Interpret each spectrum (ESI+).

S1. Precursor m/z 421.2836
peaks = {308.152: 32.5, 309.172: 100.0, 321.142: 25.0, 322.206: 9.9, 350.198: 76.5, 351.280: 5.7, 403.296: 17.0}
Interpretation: Tentative composition C27H37N2O2+. Confidence 0.65. It comes off at 39.5 min.
Assigned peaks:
  351.280 = C24H35N2+
  350.198 = C22H26N2O2+•
  309.172 = C20H23NO2+•
  308.152 = C19H20N2O2+•

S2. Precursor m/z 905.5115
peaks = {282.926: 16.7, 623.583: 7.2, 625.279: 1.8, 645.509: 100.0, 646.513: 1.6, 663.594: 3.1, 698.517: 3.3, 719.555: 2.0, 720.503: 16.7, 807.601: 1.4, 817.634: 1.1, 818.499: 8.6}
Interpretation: Likely formula C47H79O13P ([M+Na]+, ion C47H79NaO13P+). Likely class: Glycerophospholipids. This scan alone may not settle the call. Confidence 0.91. It comes off at 39.7 min.

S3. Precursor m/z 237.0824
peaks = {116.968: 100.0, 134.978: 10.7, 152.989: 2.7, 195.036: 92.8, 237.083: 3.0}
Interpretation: Probably not a sample metabolite as such: calcium adduct ion, CaC8H21O3S+. Confidence 0.93. It comes off at 39.7 min.

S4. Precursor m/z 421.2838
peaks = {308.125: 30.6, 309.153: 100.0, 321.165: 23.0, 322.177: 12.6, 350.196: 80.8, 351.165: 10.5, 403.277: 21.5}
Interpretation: Tentative composition C27H37N2O2+. It comes off at 40.6 min.

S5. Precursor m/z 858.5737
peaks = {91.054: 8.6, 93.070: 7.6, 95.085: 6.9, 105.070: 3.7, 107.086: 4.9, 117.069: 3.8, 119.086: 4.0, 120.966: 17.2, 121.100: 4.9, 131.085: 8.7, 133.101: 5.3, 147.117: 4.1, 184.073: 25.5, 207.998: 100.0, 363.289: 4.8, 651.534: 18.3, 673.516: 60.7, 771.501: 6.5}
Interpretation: Fragments with one fitting formula: 133.101 C10H13+, 131.085 C10H11+, 95.085 C7H11+, 93.070 C7H9+, 91.054 C7H7+. It comes off at 40.9 min.

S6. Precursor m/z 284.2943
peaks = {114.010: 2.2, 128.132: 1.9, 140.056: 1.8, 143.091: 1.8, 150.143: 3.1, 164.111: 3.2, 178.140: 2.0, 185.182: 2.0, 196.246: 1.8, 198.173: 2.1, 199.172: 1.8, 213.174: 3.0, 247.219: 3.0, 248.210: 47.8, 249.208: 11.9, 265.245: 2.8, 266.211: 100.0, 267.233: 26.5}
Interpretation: Tentative composition C18H38NO+. Some main peaks are unassigned, so the spectrum may be mixed. It comes off at 41.7 min.

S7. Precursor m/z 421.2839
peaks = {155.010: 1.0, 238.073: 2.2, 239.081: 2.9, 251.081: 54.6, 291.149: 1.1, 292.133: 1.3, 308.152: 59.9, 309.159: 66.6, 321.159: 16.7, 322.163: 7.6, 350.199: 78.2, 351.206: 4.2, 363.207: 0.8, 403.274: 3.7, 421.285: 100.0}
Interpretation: Tentatively 1-(2-ethylhexylamino)-4-(pentylamino)anthracene-9,10-dione, CCCCCNc1ccc(NCC(CC)CCCC)c2c1C(=O)c1ccccc1C2=O or a related isomer (C27H36N2O2, [M+H]+). Likely class: Anthracenes. Confidence 0.52. It comes off at 41.7 min.
Assigned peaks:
  421.285 = C27H37N2O2+ precursor
  403.274 = C27H35N2O+
  351.206 = C22H27N2O2+
  350.199 = C22H26N2O2+•
  321.159 = C20H21N2O2+
  309.159 = C19H21N2O2+
  308.152 = C19H20N2O2+•
  251.081 = C15H11N2O2+
Candidates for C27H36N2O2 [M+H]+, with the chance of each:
  CCCCCCCCNc1ccc(NCCCCC)c2c1C(=O)c1ccccc1C2=O (in silico) 0.14
  1-(2-ethylhexylamino)-4-(pentylamino)anthracene-9,10-dione, CCCCCNc1ccc(NCC(CC)CCCC)c2c1C(=O)c1ccccc1C2=O 0.06
  CCCCC(CC)CNc1ccc(NCCC(C)C)c2c1C(=O)c1ccccc1C2=O 0.04
  other 0.76

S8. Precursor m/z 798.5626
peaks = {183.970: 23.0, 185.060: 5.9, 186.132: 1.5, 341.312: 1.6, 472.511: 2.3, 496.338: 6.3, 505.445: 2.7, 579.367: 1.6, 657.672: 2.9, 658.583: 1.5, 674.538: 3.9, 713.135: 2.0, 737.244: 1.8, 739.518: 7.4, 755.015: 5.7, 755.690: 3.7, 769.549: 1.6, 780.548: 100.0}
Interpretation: Tentative composition C44H81NO9P+. This scan alone may not settle the call. It comes off at 42.0 min.

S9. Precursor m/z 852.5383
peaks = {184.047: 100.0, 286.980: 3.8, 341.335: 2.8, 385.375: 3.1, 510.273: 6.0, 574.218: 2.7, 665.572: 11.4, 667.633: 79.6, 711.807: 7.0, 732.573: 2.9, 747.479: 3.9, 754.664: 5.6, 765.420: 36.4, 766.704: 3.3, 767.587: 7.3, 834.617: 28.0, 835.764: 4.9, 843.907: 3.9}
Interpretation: Tentative composition C46H79NO11P+. This scan alone may not settle the call. It comes off at 42.2 min.

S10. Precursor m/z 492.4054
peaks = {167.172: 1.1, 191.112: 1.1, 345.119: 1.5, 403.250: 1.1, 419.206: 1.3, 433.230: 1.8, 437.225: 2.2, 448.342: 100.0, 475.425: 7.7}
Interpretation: Formula candidates: C30H54NO4+ (score 0.29, explains 47%). It comes off at 42.5 min.

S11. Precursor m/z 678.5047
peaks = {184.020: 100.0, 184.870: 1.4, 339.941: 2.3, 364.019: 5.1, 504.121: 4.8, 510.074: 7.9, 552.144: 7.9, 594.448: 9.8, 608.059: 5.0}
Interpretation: Ion formula C36H73NO8P+; adduct and structure open. This scan alone may not settle the call. It comes off at 43.2 min.

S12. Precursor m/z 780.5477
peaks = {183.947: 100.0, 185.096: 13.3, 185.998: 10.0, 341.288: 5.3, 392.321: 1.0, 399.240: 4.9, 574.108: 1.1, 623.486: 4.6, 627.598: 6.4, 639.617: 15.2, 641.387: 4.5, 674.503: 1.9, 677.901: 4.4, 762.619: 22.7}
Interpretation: Tentative composition C44H79NO8P+. This scan alone may not settle the call. Some main peaks are unassigned, so the spectrum may be mixed. It comes off at 45.1 min.

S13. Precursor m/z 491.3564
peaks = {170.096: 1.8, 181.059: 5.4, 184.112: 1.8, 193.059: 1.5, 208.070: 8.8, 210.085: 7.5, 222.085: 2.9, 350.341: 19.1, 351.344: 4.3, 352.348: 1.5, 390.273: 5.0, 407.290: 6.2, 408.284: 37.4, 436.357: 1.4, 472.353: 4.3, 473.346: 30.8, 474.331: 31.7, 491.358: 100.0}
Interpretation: Neutral losses: NH3 to 474.331, H2O to 473.346. Formula candidates: C25H48N4NaO4+ (score 0.21, explains 91%). It comes off at 45.4 min.

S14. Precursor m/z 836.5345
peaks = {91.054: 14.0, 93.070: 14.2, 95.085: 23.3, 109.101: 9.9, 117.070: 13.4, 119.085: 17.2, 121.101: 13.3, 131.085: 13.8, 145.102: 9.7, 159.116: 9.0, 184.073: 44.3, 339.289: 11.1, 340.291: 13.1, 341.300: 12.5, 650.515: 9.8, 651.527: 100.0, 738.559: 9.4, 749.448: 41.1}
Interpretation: Fragments with one fitting formula: 159.116 C12H15+, 145.102 C11H13+, 131.085 C10H11+, 121.101 C9H13+, 119.085 C9H11+, 117.070 C9H9+, 109.101 C8H13+, 95.085 C7H11+, 93.070 C7H9+, 91.054 C7H7+. It comes off at 46.1 min.

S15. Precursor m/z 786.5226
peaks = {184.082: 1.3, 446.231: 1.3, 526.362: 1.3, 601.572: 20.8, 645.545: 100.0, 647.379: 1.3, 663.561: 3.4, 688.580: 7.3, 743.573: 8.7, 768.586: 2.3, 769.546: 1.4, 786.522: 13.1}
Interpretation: Tentative composition C42H77NO10P+. This scan alone may not settle the call. Confidence 0.70. It comes off at 46.1 min.
Assigned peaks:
  786.522 = C42H77NO10P+ precursor
  645.545 = C41H73O5+

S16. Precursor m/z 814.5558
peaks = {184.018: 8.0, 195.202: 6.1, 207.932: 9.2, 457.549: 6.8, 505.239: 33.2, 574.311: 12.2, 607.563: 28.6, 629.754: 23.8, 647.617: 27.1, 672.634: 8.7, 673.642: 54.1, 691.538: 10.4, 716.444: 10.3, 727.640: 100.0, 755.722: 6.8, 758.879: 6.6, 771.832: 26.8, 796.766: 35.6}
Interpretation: Tentative composition C44H81NO10P+. Some main peaks are unassigned, so the spectrum may be mixed. It comes off at 46.3 min.

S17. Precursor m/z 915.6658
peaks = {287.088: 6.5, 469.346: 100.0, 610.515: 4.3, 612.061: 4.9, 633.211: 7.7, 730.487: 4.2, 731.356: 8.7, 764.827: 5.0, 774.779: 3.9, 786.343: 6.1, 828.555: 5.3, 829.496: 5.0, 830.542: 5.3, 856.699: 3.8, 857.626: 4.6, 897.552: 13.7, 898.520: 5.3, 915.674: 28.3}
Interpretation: Tentative composition C56H92NaO8+. Confidence 0.55. It comes off at 46.4 min.
Assigned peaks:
  915.674 = C56H92NaO8+ precursor
  287.088 = C14H16NaO5+

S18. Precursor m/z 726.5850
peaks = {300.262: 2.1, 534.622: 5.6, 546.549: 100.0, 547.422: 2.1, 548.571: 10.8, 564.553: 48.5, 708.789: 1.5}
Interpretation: Ion formula C42H80NO8+; adduct and structure open. This scan alone may not settle the call. It comes off at 46.5 min.

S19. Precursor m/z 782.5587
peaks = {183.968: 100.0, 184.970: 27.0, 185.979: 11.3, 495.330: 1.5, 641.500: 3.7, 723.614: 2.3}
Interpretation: Tentative composition C44H79NO8P+. What was isolated is the M+2 isotope of that ion. It comes off at 47.3 min.

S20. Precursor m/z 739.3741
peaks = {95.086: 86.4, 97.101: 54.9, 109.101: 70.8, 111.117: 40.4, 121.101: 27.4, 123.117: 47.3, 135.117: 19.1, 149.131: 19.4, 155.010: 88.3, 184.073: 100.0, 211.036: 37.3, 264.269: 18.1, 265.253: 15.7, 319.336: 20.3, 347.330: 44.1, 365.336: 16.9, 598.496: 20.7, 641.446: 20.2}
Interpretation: Fragments with one fitting formula: 135.117 C10H15+, 123.117 C9H15+, 121.101 C9H13+, 111.117 C8H15+, 109.101 C8H13+, 97.101 C7H13+, 95.086 C7H11+. It comes off at 48.1 min.

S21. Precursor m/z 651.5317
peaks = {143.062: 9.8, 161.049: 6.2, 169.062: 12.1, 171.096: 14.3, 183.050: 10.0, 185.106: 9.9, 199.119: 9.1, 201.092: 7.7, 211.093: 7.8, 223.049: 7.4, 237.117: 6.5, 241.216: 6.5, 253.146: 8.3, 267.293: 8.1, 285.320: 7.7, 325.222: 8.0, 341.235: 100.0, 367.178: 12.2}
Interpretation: Ion formula C43H71O4+; adduct and structure open. This scan alone may not settle the call. Some main peaks are unassigned, so the spectrum may be mixed. It comes off at 48.2 min.

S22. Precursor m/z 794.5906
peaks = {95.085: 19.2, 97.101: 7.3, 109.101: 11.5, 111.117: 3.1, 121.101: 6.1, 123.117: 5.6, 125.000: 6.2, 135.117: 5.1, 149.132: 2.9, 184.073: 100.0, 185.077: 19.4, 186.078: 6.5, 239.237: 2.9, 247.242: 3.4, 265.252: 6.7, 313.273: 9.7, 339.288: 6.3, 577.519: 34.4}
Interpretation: Fragments with one fitting formula: 135.117 C10H15+, 123.117 C9H15+, 121.101 C9H13+, 109.101 C8H13+, 97.101 C7H13+, 95.085 C7H11+. It comes off at 48.5 min.

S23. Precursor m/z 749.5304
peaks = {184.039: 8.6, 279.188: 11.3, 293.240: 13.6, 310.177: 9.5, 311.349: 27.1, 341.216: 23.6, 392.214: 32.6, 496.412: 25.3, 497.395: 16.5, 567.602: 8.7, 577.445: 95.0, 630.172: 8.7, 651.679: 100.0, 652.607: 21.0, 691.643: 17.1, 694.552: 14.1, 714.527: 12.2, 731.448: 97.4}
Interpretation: Tentative composition C40H78O10P+. This scan alone may not settle the call. It comes off at 48.7 min.

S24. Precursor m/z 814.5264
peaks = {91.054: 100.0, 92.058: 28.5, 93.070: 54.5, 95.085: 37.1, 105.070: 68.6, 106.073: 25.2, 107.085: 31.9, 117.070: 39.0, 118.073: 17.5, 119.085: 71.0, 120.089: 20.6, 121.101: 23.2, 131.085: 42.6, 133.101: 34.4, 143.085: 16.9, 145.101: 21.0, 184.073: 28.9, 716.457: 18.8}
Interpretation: Tentative composition C47H75NO8P+. Likely class: Glycerophospholipids. What was isolated is the M+2 isotope of that ion. Confidence 0.85. It comes off at 48.7 min.

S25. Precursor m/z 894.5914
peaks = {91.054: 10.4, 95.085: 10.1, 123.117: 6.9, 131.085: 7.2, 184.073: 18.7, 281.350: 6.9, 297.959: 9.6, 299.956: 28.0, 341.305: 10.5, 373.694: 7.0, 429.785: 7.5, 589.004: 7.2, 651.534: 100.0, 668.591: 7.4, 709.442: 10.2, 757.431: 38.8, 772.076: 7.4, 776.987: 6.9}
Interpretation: Fragments with one fitting formula: 131.085 C10H11+, 123.117 C9H15+, 95.085 C7H11+, 91.054 C7H7+. It comes off at 49.0 min.

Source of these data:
Source: Mus musculus
Instrument: LTQ Orbitrap Velos
Preparation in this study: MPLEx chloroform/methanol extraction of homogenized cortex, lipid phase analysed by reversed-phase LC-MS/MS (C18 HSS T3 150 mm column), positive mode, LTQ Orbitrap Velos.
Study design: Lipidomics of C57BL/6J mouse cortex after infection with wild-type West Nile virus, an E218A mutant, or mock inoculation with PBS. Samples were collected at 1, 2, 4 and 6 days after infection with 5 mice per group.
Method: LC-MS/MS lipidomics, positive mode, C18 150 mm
Material: brain cortex
Time: 2 days
Extract: MPLEx chloroform/methanol, lipid phase
Treatment: wild-type West Nile virus
Strain: C57BL/6J
Dataset: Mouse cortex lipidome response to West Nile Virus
